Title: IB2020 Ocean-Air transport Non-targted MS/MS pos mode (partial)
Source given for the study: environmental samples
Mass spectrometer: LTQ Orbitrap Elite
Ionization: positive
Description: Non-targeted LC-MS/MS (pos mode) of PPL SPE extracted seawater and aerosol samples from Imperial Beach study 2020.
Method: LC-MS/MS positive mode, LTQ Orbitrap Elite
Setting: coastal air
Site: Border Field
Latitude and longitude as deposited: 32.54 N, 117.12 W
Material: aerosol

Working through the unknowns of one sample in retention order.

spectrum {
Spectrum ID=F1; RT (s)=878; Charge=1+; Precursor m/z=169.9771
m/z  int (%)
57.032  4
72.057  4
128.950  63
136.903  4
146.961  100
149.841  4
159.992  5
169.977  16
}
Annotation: Reads as inorganic or metal-containing ion. (p = 0.80)

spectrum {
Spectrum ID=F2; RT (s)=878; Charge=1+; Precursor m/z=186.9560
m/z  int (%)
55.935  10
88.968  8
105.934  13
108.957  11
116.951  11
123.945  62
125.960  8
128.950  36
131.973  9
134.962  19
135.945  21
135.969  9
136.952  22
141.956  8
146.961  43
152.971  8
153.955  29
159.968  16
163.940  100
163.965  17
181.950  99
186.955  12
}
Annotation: Reads as inorganic or metal-containing ion. (p = 0.80)

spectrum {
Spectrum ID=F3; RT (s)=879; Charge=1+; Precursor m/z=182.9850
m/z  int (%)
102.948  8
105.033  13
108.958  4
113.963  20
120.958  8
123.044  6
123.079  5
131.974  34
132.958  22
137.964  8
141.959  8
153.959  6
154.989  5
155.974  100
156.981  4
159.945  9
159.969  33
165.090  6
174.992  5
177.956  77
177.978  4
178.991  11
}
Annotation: Reads as inorganic or metal-containing ion. (p = 0.80)

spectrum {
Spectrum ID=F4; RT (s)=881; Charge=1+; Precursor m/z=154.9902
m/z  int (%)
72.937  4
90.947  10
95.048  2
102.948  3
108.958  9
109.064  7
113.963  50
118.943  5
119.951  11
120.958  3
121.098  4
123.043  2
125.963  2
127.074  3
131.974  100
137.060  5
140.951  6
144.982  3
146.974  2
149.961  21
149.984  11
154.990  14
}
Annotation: Reads as inorganic or metal-containing ion. (p = 0.80)

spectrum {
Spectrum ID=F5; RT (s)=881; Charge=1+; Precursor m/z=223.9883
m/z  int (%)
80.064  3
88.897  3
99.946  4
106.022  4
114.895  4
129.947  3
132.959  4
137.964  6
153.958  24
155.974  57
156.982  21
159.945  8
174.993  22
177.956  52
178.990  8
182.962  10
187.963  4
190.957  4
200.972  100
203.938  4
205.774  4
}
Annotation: Reads as inorganic or metal-containing ion. (p = 0.80)

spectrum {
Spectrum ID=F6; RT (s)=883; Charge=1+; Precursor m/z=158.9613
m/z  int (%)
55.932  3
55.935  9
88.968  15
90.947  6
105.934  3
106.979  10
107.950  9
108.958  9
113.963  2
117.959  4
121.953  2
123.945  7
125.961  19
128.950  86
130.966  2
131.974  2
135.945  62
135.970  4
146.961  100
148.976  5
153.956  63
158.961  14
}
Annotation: Reads as inorganic or metal-containing ion. (p = 0.80)

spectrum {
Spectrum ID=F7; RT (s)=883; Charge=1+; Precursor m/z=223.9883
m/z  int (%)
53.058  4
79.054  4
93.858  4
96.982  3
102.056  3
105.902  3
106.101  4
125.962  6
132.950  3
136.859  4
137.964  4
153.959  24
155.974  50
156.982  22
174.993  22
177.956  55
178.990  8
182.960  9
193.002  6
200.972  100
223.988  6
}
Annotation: Reads as inorganic or metal-containing ion. (p = 0.80)

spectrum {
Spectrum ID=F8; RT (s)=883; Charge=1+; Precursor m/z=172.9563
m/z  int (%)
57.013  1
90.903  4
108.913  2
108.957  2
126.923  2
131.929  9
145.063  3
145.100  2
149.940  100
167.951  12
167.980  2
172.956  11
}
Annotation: Reads as inorganic or metal-containing ion. (p = 0.80)

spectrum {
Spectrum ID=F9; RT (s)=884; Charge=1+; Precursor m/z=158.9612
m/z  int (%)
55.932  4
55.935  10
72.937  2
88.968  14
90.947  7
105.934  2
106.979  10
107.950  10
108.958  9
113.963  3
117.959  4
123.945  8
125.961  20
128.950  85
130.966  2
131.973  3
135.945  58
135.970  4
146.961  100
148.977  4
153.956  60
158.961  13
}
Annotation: Reads as inorganic or metal-containing ion. (p = 0.80)

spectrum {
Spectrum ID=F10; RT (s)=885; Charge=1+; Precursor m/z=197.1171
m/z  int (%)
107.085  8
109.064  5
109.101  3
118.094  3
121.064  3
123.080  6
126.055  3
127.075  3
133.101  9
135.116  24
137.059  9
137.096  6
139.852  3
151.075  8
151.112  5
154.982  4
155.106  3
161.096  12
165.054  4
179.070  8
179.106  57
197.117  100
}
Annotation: Peaks explained: 179.106 C11H15O2+, 161.096 C11H13O+, 135.116 C10H15+. Tentatively Loliolide, CC1(C)CC(O)CC2(C)OC(=O)C=C12 (C11H16O3, [M+H]+). (p = 0.57).
Chance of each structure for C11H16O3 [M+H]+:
Loliolide, CC1(C)CC(O)CC2(C)OC(=O)C=C12: 57%
none of these: 43%

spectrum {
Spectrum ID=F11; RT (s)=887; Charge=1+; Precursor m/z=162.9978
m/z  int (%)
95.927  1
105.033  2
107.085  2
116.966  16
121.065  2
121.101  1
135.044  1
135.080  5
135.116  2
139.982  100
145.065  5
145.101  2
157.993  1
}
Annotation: Reads as inorganic or metal-containing ion. (p = 0.80)

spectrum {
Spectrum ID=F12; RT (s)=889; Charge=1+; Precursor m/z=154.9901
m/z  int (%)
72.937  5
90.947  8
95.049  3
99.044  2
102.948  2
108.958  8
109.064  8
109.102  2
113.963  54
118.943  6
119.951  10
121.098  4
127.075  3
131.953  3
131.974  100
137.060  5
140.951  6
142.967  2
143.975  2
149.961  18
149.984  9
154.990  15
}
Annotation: Reads as inorganic or metal-containing ion. (p = 0.80)

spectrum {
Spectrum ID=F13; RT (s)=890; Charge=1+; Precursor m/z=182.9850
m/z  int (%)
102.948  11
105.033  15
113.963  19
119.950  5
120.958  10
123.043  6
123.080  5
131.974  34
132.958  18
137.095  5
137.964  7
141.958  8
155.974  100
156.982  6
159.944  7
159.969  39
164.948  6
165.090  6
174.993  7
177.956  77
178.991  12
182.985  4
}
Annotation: Reads as inorganic or metal-containing ion. (p = 0.80)

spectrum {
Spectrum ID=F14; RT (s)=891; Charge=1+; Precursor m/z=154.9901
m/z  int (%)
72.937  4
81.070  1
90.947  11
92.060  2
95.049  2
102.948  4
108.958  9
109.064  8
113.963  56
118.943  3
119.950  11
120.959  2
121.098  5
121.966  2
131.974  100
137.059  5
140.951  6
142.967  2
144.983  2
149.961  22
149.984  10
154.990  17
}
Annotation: Reads as inorganic or metal-containing ion. (p = 0.80)

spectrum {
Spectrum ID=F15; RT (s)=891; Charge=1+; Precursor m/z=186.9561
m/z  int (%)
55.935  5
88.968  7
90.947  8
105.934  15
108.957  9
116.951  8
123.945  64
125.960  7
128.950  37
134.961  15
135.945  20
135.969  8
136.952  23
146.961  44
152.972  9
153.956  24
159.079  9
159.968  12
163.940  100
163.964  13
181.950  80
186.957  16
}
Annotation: Reads as inorganic or metal-containing ion. (p = 0.80)

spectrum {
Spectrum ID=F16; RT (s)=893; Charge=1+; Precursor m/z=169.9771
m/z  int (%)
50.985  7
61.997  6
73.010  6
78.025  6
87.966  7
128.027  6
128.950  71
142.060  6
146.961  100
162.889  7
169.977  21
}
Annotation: Reads as inorganic or metal-containing ion. (p = 0.80)

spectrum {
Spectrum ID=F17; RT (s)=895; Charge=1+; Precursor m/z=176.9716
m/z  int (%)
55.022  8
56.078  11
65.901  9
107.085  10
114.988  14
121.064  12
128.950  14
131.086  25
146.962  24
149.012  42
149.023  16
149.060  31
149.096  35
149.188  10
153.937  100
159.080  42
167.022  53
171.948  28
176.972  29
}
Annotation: Reads as metal adduct ion. This scan alone may not settle the call. (p = 0.75)

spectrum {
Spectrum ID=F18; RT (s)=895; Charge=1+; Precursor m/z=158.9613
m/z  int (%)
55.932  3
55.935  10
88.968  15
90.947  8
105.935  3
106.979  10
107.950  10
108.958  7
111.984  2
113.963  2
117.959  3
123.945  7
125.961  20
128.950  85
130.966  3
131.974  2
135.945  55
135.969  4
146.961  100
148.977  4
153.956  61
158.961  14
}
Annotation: Reads as inorganic or metal-containing ion. (p = 0.80)

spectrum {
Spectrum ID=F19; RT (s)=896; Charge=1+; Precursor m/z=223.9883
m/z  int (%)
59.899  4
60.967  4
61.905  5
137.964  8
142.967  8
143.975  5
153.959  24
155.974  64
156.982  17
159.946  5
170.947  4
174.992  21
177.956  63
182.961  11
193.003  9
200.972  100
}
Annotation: Reads as inorganic or metal-containing ion. (p = 0.80)

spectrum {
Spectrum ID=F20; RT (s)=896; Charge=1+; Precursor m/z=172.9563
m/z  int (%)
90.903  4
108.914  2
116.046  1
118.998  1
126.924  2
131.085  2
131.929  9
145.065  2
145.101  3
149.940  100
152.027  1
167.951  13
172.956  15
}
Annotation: Reads as inorganic or metal-containing ion. (p = 0.80)

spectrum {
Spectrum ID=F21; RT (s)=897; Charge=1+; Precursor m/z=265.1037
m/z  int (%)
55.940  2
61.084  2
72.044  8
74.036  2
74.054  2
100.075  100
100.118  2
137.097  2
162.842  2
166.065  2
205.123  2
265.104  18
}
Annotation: The ion is C12H18NaO5+. This ion alone may not settle the call. Much of the strong signal is not assigned to this ion.

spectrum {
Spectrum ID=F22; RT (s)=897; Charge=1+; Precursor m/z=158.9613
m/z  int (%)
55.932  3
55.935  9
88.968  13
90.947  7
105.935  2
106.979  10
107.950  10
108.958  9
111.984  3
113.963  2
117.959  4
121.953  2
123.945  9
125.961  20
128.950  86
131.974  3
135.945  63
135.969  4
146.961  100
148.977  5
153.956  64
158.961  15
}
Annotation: Reads as inorganic or metal-containing ion. (p = 0.80)
